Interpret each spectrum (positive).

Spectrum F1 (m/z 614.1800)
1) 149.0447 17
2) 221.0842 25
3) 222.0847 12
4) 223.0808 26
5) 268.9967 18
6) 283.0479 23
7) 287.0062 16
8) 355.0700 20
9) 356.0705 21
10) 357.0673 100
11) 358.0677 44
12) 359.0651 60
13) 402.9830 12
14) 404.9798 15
By mass alone: 149.0447 C5H9O5+. RT = 1228 s

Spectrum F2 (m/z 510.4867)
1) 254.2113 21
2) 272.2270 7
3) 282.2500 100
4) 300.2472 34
Best ion formula, uncertain: C32H64NO3+. Some main peaks are unassigned, so the spectrum may be mixed. RT = 1239 s

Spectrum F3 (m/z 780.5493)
1) 95.0853 2
2) 146.9817 100 C2H5NaO4P+
3) 239.2369 2
4) 263.2367 3
5) 441.2374 2
6) 465.2371 7 C23H39NaO6P+
7) 575.5032 52 C37H67O4+
8) 597.4847 91
9) 721.4771 20 C39H71NaO8P+ loss of C3H9N
10) 780.5506 6 C42H80NNaO8P+ (precursor)
C42H80NNaO8P+; most likely C42H80NO8P as [M+Na]+. No structure assigned. Estimated probability 0.83. RT = 1133 s

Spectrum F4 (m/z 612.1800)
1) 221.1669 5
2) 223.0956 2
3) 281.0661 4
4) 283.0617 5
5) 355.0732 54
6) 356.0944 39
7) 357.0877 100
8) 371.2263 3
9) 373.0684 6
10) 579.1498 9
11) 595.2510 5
Reads as siloxane background ion. A better scan would help confirm this. Estimated probability 0.93. RT = 1226 s

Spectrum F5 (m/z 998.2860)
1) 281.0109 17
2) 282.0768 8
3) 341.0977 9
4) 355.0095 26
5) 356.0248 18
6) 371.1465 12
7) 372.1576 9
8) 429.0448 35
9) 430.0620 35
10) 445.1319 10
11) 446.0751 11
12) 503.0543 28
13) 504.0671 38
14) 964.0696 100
Reads as siloxane background ion. A better scan would help confirm this. Estimated probability 0.93. RT = 1147 s

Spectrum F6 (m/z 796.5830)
1) 184.0146 100
2) 737.5352 8
3) 738.6143 6
4) 753.5445 7 C43H78O8P+ loss of C2H5N
Best ion formula, uncertain: C45H83NO8P+. A better scan would help confirm this. Estimated probability 0.85. RT = 1181 s

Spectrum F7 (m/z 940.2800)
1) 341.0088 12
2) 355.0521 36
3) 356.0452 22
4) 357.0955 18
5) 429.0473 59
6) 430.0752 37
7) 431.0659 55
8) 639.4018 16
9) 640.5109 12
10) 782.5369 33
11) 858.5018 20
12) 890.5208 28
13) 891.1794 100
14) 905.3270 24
Reads as siloxane background ion. A better scan would help confirm this. Estimated probability 0.93. RT = 1224 s

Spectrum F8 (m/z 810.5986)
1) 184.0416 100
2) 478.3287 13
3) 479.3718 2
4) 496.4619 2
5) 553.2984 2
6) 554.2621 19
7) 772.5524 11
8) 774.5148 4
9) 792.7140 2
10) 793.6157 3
Best ion formula, uncertain: C46H85NO8P+. Some main peaks are unassigned, so the spectrum may be mixed. RT = 1209 s

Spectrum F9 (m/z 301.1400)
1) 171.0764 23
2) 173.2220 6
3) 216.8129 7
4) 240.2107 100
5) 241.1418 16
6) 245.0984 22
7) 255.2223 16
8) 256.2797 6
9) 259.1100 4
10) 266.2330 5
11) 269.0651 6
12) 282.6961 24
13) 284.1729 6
Ion formula C16H22NaO4+; adduct and structure open. Another ion of the same compound would help confirm this. RT = 1144 s

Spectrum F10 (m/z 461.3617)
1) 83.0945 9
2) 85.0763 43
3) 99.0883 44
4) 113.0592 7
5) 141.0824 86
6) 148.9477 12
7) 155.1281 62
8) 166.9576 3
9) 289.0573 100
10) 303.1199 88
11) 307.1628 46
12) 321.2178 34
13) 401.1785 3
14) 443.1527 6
Best ion formula, uncertain: C29H49O4+. A better scan would help confirm this. Some main peaks are unassigned, so the spectrum may be mixed. RT = 1157 s

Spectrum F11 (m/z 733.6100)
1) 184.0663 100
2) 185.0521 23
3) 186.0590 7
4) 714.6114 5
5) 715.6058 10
Best ion formula, uncertain: C41H84N2O6P+. The selected precursor is its M+2 isotope peak. RT = 1214 s

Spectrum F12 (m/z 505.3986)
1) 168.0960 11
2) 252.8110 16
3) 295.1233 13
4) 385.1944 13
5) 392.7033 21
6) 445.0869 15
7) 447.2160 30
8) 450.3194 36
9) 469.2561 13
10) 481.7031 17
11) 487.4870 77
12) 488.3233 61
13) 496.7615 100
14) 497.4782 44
Best ion formula, uncertain: C30H53N2O4+. A better scan would help confirm this. Some main peaks are unassigned, so the spectrum may be mixed. RT = 1173 s

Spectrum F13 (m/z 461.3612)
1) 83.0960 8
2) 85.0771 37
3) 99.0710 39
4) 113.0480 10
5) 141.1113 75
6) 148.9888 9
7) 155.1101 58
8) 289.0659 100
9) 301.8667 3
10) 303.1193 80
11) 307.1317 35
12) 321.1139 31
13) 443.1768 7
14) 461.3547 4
Ion formula C29H49O4+; adduct and structure open. A better scan would help confirm this. Some main peaks are unassigned, so the spectrum may be mixed. RT = 1260 s

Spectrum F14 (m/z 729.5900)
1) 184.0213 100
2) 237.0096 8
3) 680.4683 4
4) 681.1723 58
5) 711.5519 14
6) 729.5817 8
Best ion formula, uncertain: C41H82N2O6P+. A better scan would help confirm this. Some main peaks are unassigned, so the spectrum may be mixed. RT = 1120 s

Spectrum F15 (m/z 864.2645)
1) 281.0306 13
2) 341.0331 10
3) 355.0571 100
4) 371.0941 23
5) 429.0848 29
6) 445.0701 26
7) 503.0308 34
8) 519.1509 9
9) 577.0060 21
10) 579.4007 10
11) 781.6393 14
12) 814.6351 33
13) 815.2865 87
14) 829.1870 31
Reads as siloxane background ion. A better scan would help confirm this. Estimated probability 0.93. RT = 1133 s

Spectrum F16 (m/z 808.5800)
1) 146.9818 69 C2H5NaO4P+
2) 184.0734 29
3) 465.2375 4 C23H39NaO6P+
4) 603.5349 31 C39H71O4+
5) 604.5387 9
6) 625.5164 100
7) 626.5205 28
8) 749.5090 58 C41H75NaO8P+ loss of C3H9N
9) 750.5140 18
10) 808.5833 33 C44H84NNaO8P+ (precursor)
Ion formula C44H84NNaO8P+; adduct and structure open. Estimated probability 0.95. RT = 1247 s

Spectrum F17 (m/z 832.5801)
1) 146.9816 41 C2H5NaO4P+
2) 341.3048 8 C21H41O3+
3) 489.2371 4 C25H39NaO6P+
4) 627.5338 15
5) 649.5163 100
6) 773.5082 14 C43H75NaO8P+ loss of C3H9N
7) 832.5817 4 C46H84NNaO8P+ (precursor)
Tentatively the lipid PC 38:4 (C46H84NO8P, [M+Na]+). Estimated probability 0.50. RT = 1235 s

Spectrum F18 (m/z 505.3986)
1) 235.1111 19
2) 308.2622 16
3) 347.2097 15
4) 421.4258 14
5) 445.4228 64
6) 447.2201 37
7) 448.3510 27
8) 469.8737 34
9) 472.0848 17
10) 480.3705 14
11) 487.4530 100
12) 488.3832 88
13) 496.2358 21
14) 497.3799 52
Best ion formula, uncertain: C30H53N2O4+. A better scan would help confirm this. RT = 1140 s

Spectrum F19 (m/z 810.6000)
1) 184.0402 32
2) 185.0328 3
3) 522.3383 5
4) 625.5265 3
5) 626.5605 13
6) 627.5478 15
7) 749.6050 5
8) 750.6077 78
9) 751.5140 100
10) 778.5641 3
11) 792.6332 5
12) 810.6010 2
Best ion formula, uncertain: C46H85NO8P+. A better scan would help confirm this. RT = 1250 s

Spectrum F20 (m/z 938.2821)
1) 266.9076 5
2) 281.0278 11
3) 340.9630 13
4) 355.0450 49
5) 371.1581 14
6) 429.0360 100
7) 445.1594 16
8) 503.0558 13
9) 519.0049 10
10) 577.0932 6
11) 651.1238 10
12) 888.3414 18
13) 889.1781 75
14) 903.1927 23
Reads as siloxane background ion. A better scan would help confirm this. Estimated probability 0.93. RT = 1224 s

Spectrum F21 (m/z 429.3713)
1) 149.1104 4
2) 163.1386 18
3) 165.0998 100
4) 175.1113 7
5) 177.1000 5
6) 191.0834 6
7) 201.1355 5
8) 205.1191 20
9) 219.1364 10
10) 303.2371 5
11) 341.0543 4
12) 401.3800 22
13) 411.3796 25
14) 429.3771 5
Ion formula C29H49O2+; adduct and structure open. A better scan would help confirm this. Some main peaks are unassigned, so the spectrum may be mixed. RT = 1136 s

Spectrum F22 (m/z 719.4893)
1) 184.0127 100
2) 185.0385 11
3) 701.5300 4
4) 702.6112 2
Tentative formulas, best first: C36H72NaO12+ 0.11. RT = 1177 s

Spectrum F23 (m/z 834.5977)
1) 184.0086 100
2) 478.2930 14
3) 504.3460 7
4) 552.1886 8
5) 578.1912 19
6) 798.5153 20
Best ion formula, uncertain: C48H85NO8P+. A better scan would help confirm this. RT = 1217 s

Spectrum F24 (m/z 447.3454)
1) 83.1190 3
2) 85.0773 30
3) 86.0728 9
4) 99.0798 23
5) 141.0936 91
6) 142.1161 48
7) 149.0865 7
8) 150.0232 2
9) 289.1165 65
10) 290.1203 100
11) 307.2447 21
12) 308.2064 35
Best ion formula, uncertain: C28H47O4+. Some main peaks are unassigned, so the spectrum may be mixed. RT = 1249 s

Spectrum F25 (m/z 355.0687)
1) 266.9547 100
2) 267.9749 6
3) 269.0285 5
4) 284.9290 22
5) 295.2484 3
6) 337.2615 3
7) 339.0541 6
Reads as siloxane background ion. A better scan would help confirm this. Estimated probability 0.93. RT = 1229 s

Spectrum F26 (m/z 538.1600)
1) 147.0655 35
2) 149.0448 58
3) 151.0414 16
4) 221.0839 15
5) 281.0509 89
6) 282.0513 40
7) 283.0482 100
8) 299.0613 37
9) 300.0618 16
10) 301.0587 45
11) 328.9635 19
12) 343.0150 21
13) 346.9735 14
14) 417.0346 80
By mass alone: 149.0448 C5H9O5+, 147.0655 C6H11O4+. RT = 1121 s

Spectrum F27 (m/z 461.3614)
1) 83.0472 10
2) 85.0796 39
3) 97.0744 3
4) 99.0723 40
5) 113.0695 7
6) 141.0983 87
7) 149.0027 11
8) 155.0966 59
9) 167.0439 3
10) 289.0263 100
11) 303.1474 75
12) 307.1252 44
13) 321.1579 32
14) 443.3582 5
Ion formula C29H49O4+; adduct and structure open. A better scan would help confirm this. Some main peaks are unassigned, so the spectrum may be mixed. RT = 1188 s

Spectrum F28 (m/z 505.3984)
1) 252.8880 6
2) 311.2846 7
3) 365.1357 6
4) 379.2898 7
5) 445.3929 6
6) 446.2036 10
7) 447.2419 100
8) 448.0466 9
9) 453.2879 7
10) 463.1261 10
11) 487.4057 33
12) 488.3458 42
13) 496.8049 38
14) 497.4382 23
Best ion formula, uncertain: C30H53N2O4+. A better scan would help confirm this. Some main peaks are unassigned, so the spectrum may be mixed. RT = 1249 s

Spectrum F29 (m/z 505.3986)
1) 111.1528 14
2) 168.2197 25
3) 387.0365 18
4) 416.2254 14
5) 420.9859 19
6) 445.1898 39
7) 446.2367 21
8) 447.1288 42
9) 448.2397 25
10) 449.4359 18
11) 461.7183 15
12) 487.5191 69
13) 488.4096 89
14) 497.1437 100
Best ion formula, uncertain: C30H53N2O4+. A better scan would help confirm this. Some main peaks are unassigned, so the spectrum may be mixed. RT = 1195 s

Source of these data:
Mass spectrometer: LTQ Velos ETD
Sample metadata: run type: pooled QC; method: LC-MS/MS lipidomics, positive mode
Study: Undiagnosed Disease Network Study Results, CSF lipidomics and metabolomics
